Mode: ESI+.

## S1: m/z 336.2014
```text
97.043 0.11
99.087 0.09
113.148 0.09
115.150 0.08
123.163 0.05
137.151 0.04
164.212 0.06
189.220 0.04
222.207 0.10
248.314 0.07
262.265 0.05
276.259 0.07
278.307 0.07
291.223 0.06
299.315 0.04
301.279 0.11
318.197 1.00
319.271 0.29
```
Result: Ion formula probably C15H30NO7+. This ion alone may not settle the call. Much of the strong signal is not assigned to this ion. Retention time: 2.1 min.

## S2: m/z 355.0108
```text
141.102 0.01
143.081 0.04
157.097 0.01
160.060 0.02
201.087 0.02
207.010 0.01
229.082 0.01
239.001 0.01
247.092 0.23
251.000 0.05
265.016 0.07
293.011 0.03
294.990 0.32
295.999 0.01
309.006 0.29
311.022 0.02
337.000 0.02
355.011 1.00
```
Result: Precursor loses CH2O2 to 309.006, C2H4O2 to 294.990. Small ions: 143.081 C6H11N2O2+. No formula scored well. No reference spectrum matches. Retention time: 2.1 min.

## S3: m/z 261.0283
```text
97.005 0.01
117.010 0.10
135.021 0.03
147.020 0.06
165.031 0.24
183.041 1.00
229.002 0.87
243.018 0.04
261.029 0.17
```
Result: Likely metal adduct ion. Retention time: 2.4 min.

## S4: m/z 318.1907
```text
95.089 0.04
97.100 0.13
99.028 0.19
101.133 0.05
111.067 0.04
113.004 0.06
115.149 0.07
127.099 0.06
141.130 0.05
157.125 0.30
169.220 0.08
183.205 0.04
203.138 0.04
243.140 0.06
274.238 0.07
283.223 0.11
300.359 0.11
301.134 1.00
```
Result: Composition C15H28NO6+; not identified further. A better scan would help confirm this. Much of the strong signal is not assigned to this ion. Retention time: 2.4 min.

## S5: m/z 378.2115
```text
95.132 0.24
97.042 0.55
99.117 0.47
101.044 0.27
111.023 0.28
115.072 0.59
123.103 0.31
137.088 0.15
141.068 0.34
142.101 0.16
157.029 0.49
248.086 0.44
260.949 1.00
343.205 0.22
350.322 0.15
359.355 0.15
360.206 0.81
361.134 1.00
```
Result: Small ions: 99.117 C7H15+. No formula scored well. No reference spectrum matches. Retention time: 2.5 min.

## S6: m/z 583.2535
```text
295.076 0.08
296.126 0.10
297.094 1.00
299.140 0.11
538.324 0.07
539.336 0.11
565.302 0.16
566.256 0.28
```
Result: Ion formula probably C33H35N4O6+. A better scan would help confirm this. Retention time: 2.5 min.

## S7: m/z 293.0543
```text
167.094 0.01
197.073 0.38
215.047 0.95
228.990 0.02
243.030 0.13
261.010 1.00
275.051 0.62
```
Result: Likely inorganic or metal-containing ion. A better scan would help confirm this. Retention time: 2.5 min.

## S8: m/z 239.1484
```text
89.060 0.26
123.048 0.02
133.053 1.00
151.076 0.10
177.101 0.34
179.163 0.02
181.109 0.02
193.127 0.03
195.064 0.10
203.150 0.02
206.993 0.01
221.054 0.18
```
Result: Composition C10H23O6+; not identified further. A better scan would help confirm this. Much of the strong signal is not assigned to this ion. Retention time: 2.5 min.

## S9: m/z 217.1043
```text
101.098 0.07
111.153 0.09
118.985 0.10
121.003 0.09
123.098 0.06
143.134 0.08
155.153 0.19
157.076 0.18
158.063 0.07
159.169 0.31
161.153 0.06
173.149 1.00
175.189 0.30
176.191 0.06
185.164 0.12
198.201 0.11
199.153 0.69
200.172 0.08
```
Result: No formula scored well. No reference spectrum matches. Retention time: 2.6 min.

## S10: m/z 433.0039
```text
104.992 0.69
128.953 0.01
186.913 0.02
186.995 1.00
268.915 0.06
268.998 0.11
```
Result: Probably not a sample metabolite as such: salt cluster ion, C10H15O10Na6+. Retention time: 2.7 min.

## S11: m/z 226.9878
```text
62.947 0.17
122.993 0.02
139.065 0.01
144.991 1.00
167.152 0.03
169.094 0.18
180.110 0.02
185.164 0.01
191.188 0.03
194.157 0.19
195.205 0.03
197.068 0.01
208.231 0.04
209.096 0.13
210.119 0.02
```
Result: Probably not a sample metabolite as such: salt cluster ion, C4H7O5Na4+. A better scan would help confirm this. Retention time: 2.7 min.

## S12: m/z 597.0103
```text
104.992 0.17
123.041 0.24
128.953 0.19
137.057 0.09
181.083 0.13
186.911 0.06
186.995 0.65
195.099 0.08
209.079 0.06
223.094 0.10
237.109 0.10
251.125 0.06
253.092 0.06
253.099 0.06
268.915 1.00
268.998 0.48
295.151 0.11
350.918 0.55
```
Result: Probably not a sample metabolite as such: salt cluster ion, C14H21O14Na8+. A better scan would help confirm this. Retention time: 2.7 min.

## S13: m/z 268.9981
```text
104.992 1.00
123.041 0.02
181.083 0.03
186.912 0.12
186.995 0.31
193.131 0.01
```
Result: Ion formula probably C10H7Cl2N4O+. A better scan would help confirm this. Much of the strong signal is not assigned to this ion. Retention time: 2.8 min.

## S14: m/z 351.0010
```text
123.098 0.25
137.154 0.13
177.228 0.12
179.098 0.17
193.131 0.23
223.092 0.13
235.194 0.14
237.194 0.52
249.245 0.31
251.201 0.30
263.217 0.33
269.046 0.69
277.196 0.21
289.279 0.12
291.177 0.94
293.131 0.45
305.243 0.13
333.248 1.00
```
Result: Probably not a sample metabolite as such: salt cluster ion, C8H12O8Na5+. A better scan would help confirm this. Retention time: 2.8 min.

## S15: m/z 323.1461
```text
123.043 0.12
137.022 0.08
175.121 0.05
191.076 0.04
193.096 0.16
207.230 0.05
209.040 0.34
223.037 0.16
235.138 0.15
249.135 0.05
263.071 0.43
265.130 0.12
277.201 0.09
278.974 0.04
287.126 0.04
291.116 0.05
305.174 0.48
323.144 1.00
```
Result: Ion formula probably C15H24NaO6+. A better scan would help confirm this. Retention time: 2.8 min.

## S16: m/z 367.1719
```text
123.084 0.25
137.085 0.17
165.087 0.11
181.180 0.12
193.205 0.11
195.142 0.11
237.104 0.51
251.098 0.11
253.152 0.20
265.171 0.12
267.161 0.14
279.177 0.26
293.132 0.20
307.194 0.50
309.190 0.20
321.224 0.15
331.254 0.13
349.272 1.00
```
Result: Ion formula probably C17H28NaO7+. A better scan would help confirm this. Much of the strong signal is not assigned to this ion. Retention time: 2.9 min.

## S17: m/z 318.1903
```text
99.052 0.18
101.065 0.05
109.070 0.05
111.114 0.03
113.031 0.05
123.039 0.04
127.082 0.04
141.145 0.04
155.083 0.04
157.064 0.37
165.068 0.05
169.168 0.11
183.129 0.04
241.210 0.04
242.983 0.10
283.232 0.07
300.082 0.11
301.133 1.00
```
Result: Composition C15H28NO6+; not identified further. A better scan would help confirm this. Much of the strong signal is not assigned to this ion. Retention time: 2.9 min.

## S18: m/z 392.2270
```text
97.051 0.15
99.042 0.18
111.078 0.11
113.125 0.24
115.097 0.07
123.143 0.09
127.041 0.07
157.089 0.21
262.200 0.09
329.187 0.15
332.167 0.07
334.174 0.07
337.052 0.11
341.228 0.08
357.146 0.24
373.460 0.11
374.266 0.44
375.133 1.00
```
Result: Small ions: 115.097 C4H11N4+, 97.051 C3H5N4+. No formula scored well. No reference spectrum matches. Retention time: 3.0 min.

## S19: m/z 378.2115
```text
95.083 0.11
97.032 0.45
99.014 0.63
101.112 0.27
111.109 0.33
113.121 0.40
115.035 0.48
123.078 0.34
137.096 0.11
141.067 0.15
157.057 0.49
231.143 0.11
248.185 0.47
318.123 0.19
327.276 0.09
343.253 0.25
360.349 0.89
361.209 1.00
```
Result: Ion formula probably C17H32NO8+. A better scan would help confirm this. Retention time: 3.0 min.

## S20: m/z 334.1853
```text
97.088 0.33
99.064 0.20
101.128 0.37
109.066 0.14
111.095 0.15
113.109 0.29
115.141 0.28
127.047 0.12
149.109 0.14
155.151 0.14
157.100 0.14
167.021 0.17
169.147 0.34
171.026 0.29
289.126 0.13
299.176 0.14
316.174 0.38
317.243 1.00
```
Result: Composition C15H28NO7+; not identified further. A better scan would help confirm this. Retention time: 3.1 min.

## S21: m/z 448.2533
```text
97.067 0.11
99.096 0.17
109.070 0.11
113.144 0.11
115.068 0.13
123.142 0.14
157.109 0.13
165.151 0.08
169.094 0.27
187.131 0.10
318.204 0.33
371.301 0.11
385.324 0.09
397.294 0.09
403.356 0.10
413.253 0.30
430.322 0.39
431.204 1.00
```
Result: No formula scored well. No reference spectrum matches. Retention time: 3.1 min.

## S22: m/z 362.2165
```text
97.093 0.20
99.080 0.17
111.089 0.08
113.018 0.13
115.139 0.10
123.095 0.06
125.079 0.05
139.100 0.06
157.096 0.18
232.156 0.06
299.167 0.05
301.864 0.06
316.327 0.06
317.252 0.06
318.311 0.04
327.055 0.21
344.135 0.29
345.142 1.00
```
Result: Composition C17H32NO7+; not identified further. A better scan would help confirm this. Much of the strong signal is not assigned to this ion. Retention time: 3.1 min.

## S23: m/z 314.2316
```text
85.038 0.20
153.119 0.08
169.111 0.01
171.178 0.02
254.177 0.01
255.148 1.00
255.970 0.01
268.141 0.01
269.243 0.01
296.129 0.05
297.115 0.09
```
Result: Ion formula probably C17H32NO4+. A better scan would help confirm this. Retention time: 3.1 min.

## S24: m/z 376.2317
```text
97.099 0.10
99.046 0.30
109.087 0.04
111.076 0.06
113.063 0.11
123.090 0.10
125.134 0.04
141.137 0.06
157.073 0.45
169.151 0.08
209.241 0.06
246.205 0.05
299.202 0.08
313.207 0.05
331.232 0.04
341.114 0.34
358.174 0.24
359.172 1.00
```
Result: Composition C18H34NO7+; not identified further. A better scan would help confirm this. Much of the strong signal is not assigned to this ion. Retention time: 3.2 min.

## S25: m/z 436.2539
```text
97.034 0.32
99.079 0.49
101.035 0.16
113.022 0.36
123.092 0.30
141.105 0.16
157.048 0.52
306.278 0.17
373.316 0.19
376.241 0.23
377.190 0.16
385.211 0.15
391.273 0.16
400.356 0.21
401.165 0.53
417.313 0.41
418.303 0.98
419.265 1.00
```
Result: Ion formula probably C20H38NO9+. A better scan would help confirm this. Retention time: 3.2 min.

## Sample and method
Acquired on: LTQ Velos ETD
Method: LC-MS/MS lipidomics positive mode
Run type: pooled QC
Study: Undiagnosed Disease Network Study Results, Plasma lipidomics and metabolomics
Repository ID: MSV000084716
